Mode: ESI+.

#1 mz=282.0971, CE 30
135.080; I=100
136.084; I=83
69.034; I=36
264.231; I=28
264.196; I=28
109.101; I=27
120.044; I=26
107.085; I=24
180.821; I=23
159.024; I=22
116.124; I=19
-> Fragments with one fitting formula: 135.080 C9H11O+, 109.101 C8H13+, 107.085 C8H11+, 69.034 C4H5O+. The spectrum may be mixed. It comes off at 0.9 min.

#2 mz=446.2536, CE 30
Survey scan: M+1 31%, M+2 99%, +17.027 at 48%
119.085; I=100 C9H11+
135.080; I=37 C9H11O+
113.060; I=11 C6H9O2+
129.055; I=10 C6H9O3+
88.112; I=6
360.704; I=5
133.065; I=5 C9H9O+
192.160; I=5 C9H22NO3+
146.971; I=5
-> Ion C25H36NO6+, likely [M+NH4]+ of C25H32O6; structure open. It comes off at 0.9 min.
Chance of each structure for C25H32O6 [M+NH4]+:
Cc1ccc(C2OC(C(O)CO)C3OC(c4ccc(C)c(C)c4)OC(C)C3O2)cc1C: 13%
Cc1ccc(C2OC3COC(c4ccc(C(C)C)cc4)OC3C(C(O)CO)O2)cc1C: 9%
Cc1ccc(C2OCC3OC(c4ccc(C(C)C)cc4)OC(C(O)CO)C3O2)cc1C: 5%
none of these: 73%

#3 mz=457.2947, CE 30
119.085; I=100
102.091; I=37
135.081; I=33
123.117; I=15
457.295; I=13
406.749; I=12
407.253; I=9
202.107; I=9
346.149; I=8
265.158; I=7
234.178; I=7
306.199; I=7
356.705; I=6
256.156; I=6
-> Fragments with one fitting formula: 135.081 C9H11O+, 123.117 C9H15+, 119.085 C9H11+, 102.091 C5H12NO+. The spectrum may be mixed. It comes off at 0.9 min.

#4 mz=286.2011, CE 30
192.176; I=100
123.117; I=93 C9H15+ loss of C6H13NO4
113.096; I=86 C7H13O+ loss of C8H15NO3
224.203; I=83
83.983; I=59 C3O3+•
-> Best ion formula, uncertain: C15H28NO4+. Another ion of the same compound would help confirm this. The spectrum may be mixed. It comes off at 0.9 min.

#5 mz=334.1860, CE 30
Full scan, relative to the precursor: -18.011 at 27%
113.059; I=100 C6H9O2+
123.117; I=99 C9H15+
115.075; I=88 C6H11O2+
101.060; I=84 C5H9O2+
97.064; I=84 C6H9O+
138.128; I=74
111.080; I=62 C7H11O+
99.044; I=59 C5H7O2+
55.951; I=57
59.049; I=56 C3H7O+
173.050; I=53
-> Composition C15H28NO7+; not identified further. This scan alone may not settle the call. It comes off at 0.9 min.

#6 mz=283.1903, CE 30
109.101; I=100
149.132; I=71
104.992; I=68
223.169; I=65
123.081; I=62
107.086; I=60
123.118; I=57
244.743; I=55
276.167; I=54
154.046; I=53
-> Best ion formula, uncertain: C16H27O4+. This scan alone may not settle the call. The spectrum may be mixed. It comes off at 0.9 min.

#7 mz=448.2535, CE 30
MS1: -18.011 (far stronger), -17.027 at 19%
113.059; I=100 C6H9O2+
119.086; I=15 C9H11+
88.112; I=12 C5H14N+
133.065; I=9 C9H9O+
135.080; I=7 C9H11O+
259.186; I=7
120.089; I=7
348.984; I=6
301.133; I=6
-> Best ion formula, uncertain: C21H38NO9+. Another ion of the same compound would help confirm this. It comes off at 0.9 min.

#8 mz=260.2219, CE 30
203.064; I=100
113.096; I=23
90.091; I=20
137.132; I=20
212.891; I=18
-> Best ion formula, uncertain: C14H30NO3+. This scan alone may not settle the call. Much of the strong signal is not assigned to this ion. The spectrum may be mixed. It comes off at 0.9 min.

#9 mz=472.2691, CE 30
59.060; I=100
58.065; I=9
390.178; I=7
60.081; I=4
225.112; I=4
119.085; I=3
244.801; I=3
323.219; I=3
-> Fragments with one fitting formula: 59.060 C2H7N2+, 58.065 C3H8N+. It comes off at 0.9 min.

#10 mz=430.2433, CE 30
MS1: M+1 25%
216.123; I=100 C10H18NO4+
430.243; I=25 C21H36NO8+ precursor
123.117; I=24 C9H15+
159.065; I=8 C7H11O4+
176.092; I=5 C7H14NO4+
115.039; I=5 C5H7O3+
242.138; I=4 C12H20NO4+ loss of C9H16O4
-> Likely COC(=O)CCC(=O)OCCN1C(C)(C)CC(OC(=O)CCC(=O)OC)CC1(C)C (C21H35NO8, [M+H]+). Class: Carboxylic acids and derivatives. It comes off at 0.9 min.
Chance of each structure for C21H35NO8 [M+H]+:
COC(=O)CCC(=O)OCCN1C(C)(C)CC(OC(=O)CCC(=O)OC)CC1(C)C: 78%
none of these: 22%

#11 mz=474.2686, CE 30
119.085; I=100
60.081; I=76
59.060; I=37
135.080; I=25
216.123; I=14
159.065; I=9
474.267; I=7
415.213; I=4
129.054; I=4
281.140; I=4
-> Fragments with one fitting formula: 159.065 C7H11O4+, 135.080 C9H11O+, 119.085 C9H11+, 60.081 C3H10N+, 59.060 C2H7N2+. Formula candidates: C22H37N5NaO5+ 0.16. The spectrum may be mixed. It comes off at 0.9 min.

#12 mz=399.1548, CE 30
120.044; I=100 C7H6NO+
119.085; I=22 C9H11+
118.065; I=19 C8H8N+
88.112; I=14 C5H14N+
109.100; I=11 C8H13+
138.988; I=10
91.037; I=8
-> Tentatively Nc1ccccc1C(=O)OCC1OC(n2ccc3ccccc32)C(O)C(O)C1O (C21H22N2O6, [M+H]+). This scan alone may not settle the call. It comes off at 0.9 min.
Chance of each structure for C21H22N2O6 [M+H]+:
Nc1ccccc1C(=O)OCC1OC(n2ccc3ccccc32)C(O)C(O)C1O: 60%
none of these: 40%

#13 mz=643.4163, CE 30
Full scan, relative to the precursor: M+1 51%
643.417; I=100 C33H59N2O10+ precursor
146.117; I=100 C7H16NO2+
216.123; I=24 C10H18NO4+
298.201; I=19 C16H28NO4+
123.116; I=14 C9H15+
429.297; I=11 C22H41N2O6+
228.196; I=6 C13H26NO2+
172.133; I=6 C9H18NO2+
166.159; I=6 C11H20N+
184.169; I=5 C11H22NO+
84.081; I=4 C5H10N+
260.148; I=4 C12H22NO5+
416.230; I=4
346.220; I=4
-> Best ion formula, uncertain: C33H59N2O10+. It comes off at 0.9 min.

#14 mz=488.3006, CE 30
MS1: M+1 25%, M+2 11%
74.096; I=100 C4H12N+
119.085; I=7 C9H11+
-> Best ion formula, uncertain: C28H42NO6+. This scan alone may not settle the call. It comes off at 0.9 min.

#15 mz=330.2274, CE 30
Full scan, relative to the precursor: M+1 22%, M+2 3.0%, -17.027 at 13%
116.107; I=100 C6H14NO+
117.110; I=60
124.119; I=30
123.117; I=23 C9H15+
113.060; I=21 C6H9O2+
297.300; I=13
304.747; I=11
-> Best ion formula, uncertain: C17H32NO5+. It comes off at 0.9 min.

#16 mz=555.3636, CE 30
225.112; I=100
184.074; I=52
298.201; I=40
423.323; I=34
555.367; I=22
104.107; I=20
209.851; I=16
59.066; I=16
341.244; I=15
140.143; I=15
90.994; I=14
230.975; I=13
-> Fragments with one fitting formula: 140.143 C9H18N+, 104.107 C5H14NO+. Often a marker: 104.107 (choline); isomers are possible. It comes off at 0.9 min.

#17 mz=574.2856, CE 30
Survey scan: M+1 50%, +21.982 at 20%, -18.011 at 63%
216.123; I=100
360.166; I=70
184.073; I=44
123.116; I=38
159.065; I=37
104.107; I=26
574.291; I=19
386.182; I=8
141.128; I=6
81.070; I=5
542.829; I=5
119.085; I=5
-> Fragments with one fitting formula: 159.065 C7H11O4+, 123.116 C9H15+, 104.107 C5H14NO+, 81.070 C6H9+. Often a marker: 104.107 (choline); isomers are possible. It comes off at 0.9 min.

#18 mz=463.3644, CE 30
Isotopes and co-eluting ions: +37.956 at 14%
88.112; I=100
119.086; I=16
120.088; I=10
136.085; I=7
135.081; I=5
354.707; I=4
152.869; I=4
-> Formula candidates: C26H47N4O3+ 0.52. If right, neutral C26H46N4O3, [M+H]+. Assuming C26H47N4O3+: peaks explained: 135.081 C9H11O+, 119.086 C9H11+, 88.112 C5H14N+. It comes off at 0.9 min.

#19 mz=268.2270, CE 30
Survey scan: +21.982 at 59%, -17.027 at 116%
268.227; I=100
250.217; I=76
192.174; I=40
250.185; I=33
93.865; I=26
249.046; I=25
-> Composition C16H30NO2+; not identified further. It comes off at 0.9 min.

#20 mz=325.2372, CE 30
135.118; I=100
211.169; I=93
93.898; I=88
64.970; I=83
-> Composition C19H33O4+; not identified further. This scan alone may not settle the call. The spectrum may be mixed. It comes off at 0.9 min.

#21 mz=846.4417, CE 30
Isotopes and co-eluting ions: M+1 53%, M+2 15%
119.085; I=100 C9H11+
135.080; I=29 C9H11O+
415.212; I=15 C24H31O6+
281.137; I=8 C15H21O5+
184.073; I=7
147.065; I=4 C6H11O4+
129.055; I=3
-> Best ion formula, uncertain: C48H64NO12+. Another ion of the same compound would help confirm this. It comes off at 1.0 min.

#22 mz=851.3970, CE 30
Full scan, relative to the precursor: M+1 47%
437.193; I=100 C24H30NaO6+
438.198; I=6
184.074; I=3
-> Best ion formula, uncertain: C48H60NaO12+. It comes off at 1.0 min.

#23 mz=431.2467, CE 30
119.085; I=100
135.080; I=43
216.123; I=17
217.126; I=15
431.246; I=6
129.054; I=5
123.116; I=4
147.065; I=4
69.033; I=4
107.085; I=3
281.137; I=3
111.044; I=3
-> Likely COC(=O)CCC(=O)OCCN1C(C)(C)CC(OC(=O)CCC(=O)OC)CC1(C)C (C21H35NO8, [M+H]+). What was isolated is the M+1 isotope of that ion. It comes off at 1.0 min.

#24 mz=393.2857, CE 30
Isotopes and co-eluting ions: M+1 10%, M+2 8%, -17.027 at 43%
376.259; I=100 C21H34N3O3+ loss of NH3
377.263; I=5
-> Best ion formula, uncertain: C21H37N4O3+. It comes off at 1.0 min.

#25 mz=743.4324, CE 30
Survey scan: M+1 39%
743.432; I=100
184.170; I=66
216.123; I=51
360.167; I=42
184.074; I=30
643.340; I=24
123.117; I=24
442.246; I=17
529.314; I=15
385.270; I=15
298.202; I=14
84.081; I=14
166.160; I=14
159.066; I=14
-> Fragments with one fitting formula: 123.117 C9H15+, 84.081 C5H10N+. Often a marker: 84.081 (lysine or pipecolate immonium); isomers are possible. It comes off at 1.0 min.

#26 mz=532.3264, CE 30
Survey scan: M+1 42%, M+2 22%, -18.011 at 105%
118.122; I=100 C6H16NO+
119.086; I=24 C9H11+
118.086; I=12 C5H12NO2+
184.074; I=12
104.107; I=10 C5H14NO+
100.112; I=10 C6H14N+
318.172; I=7
88.112; I=6 C5H14N+
472.134; I=5
363.863; I=5
211.255; I=4
527.092; I=4
521.998; I=4
113.061; I=4
-> Best ion formula, uncertain: C30H46NO7+. Another ion of the same compound would help confirm this. It comes off at 1.0 min.

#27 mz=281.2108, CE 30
135.080; I=100 C9H11O+ loss of C8H18O2
69.034; I=24 C4H5O+
107.085; I=23 C8H11+ loss of C9H18O3
57.033; I=14 C3H5O+
85.028; I=11 C4H5O2+ loss of C13H24O
129.054; I=10 C6H9O3+ loss of C11H20
147.066; I=10
91.039; I=9 C3H7O3+ loss of C14H22
104.992; I=9
111.044; I=8 C6H7O2+ loss of C11H22O
83.049; I=8 C5H7O+ loss of C12H22O2
61.028; I=5 C2H5O2+
123.080; I=4 C8H11O+ loss of C9H18O2
99.044; I=4 C5H7O2+ loss of C12H22O
-> Best ion formula, uncertain: C17H29O3+. The spectrum may be mixed. It comes off at 1.0 min.
Chance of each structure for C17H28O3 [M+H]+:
Dihydropanaxacol, CCCCCCCC(O)C(O)CC#CC#CC(O)CC: 12%
none of these: 88%

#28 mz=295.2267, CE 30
149.023; I=100
133.065; I=92 C9H9O+ loss of C9H22O2
121.101; I=13 C9H13+ loss of C9H18O3
109.101; I=12 C8H13+ loss of C10H18O3
107.086; I=10 C8H11+ loss of C10H20O3
-> Best ion formula, uncertain: C18H31O3+. The spectrum may be mixed. It comes off at 1.0 min.

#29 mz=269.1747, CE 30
183.102; I=100 C10H15O3+ loss of C5H10O
165.092; I=99 C10H13O2+ loss of C5H12O2
121.101; I=80 C9H13+ loss of C6H12O4
135.116; I=78 C10H15+ loss of C5H10O4
111.080; I=76 C7H11O+ loss of C8H14O3
109.101; I=74 C8H13+ loss of C7H12O4
153.128; I=69 C10H17O+ loss of C5H8O3
251.202; I=63
149.133; I=58 C11H17+ loss of C4H8O4
83.086; I=56 C6H11+ loss of C9H14O4
123.081; I=56 C8H11O+ loss of C7H14O3
125.096; I=54 C8H13O+ loss of C7H12O3
167.143; I=53 C11H19O+ loss of C4H6O3
95.085; I=53 C7H11+ loss of C8H14O4
-> Best ion formula, uncertain: C15H25O4+. The spectrum may be mixed. It comes off at 1.0 min.
Chance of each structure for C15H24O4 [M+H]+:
bis(3-methylbut-2-enyl) pentanedioate, CC(C)=CCOC(=O)CCCC(=O)OCC=C(C)C: 29%
none of these: 71%

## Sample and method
Organism: Caenorhabditis elegans
Acquired on: Thermo Orbitrap ID-X Tribrid
Medium: NGM plates with OP50, 51 mM NaCl
Material: whole worms (day 1 adults)
Time: day 1 adult
Genotype: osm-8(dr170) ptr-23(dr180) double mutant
Method: positive mode lipidomics, C18
Sample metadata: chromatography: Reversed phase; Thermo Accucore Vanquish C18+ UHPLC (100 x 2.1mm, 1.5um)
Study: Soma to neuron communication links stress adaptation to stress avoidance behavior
